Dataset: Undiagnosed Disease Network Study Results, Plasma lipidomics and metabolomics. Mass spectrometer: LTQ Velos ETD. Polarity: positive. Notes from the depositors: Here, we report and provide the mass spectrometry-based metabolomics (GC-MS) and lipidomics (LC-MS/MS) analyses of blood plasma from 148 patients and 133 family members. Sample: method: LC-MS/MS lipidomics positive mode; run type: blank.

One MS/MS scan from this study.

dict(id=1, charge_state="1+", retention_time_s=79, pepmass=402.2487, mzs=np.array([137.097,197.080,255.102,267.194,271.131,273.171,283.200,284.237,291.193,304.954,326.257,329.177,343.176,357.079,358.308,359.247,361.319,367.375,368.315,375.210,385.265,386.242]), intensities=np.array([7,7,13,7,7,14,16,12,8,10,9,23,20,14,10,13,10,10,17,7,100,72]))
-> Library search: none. No confident formula. Losses from the precursor: C3H9N to 343.176. Fragments with one fitting formula: 137.097 C9H13O+.
